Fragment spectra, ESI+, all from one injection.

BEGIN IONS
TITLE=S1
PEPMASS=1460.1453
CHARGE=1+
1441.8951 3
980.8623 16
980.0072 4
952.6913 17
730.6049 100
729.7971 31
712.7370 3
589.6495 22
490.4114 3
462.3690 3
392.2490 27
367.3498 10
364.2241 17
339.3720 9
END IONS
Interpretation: The ion is C82H161N2O14P2+. This ion alone may not settle the call. Much of the strong signal is not assigned to this ion. Elutes at 1400 s.

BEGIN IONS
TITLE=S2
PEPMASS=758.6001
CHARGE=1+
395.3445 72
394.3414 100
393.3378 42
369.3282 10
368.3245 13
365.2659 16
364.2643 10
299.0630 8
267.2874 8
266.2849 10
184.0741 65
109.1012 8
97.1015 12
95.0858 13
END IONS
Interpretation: Low-mass fragments fit 109.1012 C8H13+, 97.1015 C7H13+, 95.0858 C7H11+. Elutes at 1403 s.

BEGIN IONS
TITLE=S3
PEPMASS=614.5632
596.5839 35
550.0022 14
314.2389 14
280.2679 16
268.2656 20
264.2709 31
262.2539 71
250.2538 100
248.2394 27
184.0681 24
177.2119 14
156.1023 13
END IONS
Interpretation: Best ion formula, uncertain: C37H74NO5+. The selected precursor is its M+2 isotope peak. Elutes at 1410 s.

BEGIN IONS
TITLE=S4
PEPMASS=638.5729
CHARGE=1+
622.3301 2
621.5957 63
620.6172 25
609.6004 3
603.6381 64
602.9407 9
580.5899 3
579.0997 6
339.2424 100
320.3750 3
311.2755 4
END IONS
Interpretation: Best ion formula, uncertain: C39H76NO5+. Much of the strong signal is not assigned to this ion. Elutes at 1411 s.

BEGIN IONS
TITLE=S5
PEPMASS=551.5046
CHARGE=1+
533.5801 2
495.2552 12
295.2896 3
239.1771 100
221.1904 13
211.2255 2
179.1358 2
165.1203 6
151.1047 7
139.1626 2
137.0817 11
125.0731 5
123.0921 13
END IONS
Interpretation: Best ion formula, uncertain: C35H67O4+. This scan alone may not settle the call. Elutes at 1404 s.

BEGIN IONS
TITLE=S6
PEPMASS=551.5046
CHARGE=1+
551.5062 100 C35H67O4+ (precursor)
495.2690 2
240.2416 2
239.2383 30 C16H31O+
221.2276 5 C16H29+
165.1647 2 C12H21+
151.1489 3 C11H19+
137.1332 8 C10H17+
125.1331 3 C9H17+
123.1175 17 C9H15+
111.1174 5 C8H15+
109.1017 28 C8H13+
97.1016 14 C7H13+
95.0860 36 C7H11+
END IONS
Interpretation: The ion is C35H67O4+. Class: Glycerolipids. Elutes at 1404 s.

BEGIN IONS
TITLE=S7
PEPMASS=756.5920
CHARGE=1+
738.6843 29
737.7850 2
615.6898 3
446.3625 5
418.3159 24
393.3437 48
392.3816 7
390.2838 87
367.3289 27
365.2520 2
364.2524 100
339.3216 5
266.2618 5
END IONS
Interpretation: The ion is C43H83NO7P+. Elutes at 1399 s.

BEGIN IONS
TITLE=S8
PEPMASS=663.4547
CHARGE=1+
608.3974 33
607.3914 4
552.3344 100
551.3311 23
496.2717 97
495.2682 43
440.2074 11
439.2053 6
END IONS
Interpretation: Likely Tris(2,4-di-tert-butylphenyl)phosphate, CC(C)(C)c1ccc(OP(=O)(Oc2ccc(C(C)(C)C)cc2C(C)(C)C)Oc2ccc(C(C)(C)C)cc2C(C)(C)C)c(C(C)(C)C)c1 (C42H63O4P, [M+H]+). Elutes at 1396 s.

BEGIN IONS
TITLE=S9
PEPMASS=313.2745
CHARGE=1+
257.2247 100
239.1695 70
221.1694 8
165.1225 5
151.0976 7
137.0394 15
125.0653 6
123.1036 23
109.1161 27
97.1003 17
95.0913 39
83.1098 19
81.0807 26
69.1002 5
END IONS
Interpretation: Best ion formula, uncertain: C19H37O3+. This scan alone may not settle the call. Much of the strong signal is not assigned to this ion. Elutes at 1406 s.

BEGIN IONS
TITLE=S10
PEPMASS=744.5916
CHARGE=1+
726.7479 16
725.9745 4
603.5235 2
406.3196 40
378.2589 100
367.3247 36 C26H41N+•
339.3198 10
280.3169 3
END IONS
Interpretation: Best ion formula, uncertain: C42H83NO7P+. Class: Glycerophospholipids. Elutes at 1410 s.

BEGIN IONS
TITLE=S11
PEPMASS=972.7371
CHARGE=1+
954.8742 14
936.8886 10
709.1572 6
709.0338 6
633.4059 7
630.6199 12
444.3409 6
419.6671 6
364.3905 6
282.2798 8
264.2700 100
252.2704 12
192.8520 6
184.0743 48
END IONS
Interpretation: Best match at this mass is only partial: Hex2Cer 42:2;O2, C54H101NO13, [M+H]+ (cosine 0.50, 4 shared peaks). Elutes at 1395 s.

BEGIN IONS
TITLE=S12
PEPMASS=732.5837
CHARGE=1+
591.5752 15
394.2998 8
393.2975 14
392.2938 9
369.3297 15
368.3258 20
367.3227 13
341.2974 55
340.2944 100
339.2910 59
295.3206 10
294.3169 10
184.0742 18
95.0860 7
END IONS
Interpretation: Best ion formula, uncertain: C41H81NO7P+. The selected precursor is its M+2 isotope peak. Elutes at 1398 s.

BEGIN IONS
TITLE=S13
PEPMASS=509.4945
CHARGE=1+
509.4951 100 C33H65O3+ (precursor)
269.2487 15 C17H33O2+
229.2174 7 C14H29O2+
211.2067 38 C14H27O+
141.1643 4 C10H21+
137.1331 8 C10H17+
127.1487 7 C9H19+
123.1173 11 C9H15+
113.1329 11 C8H17+
111.1173 11 C8H15+
109.1016 18 C8H13+
99.1172 20 C7H15+
97.1015 15 C7H13+
95.0858 27 C7H11+
END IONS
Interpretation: Best ion formula, uncertain: C33H65O3+. Elutes at 1403 s.

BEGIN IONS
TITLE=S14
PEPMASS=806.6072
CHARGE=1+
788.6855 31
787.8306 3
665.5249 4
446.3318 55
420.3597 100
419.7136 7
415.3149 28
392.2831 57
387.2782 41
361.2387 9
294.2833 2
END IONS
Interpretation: Best ion formula, uncertain: C47H85NO7P+. Elutes at 1398 s.

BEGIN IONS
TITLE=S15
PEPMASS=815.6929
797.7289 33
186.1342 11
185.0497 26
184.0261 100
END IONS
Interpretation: Likely the lipid SM 42:2;O2 (C47H93N2O6P, [M+H]+). The selected precursor is its M+2 isotope peak. Elutes at 1404 s.

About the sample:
Species: Homo sapiens
Instrument: LTQ Orbitrap Velos
Study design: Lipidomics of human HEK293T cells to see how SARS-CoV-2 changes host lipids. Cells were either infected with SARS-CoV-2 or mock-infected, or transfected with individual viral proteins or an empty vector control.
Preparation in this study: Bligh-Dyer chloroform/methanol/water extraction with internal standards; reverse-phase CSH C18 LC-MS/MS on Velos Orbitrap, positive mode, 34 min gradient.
Strain: HEK293T-ACE2
Time: 24 h
Material: cells
Treatment: mock infection
Data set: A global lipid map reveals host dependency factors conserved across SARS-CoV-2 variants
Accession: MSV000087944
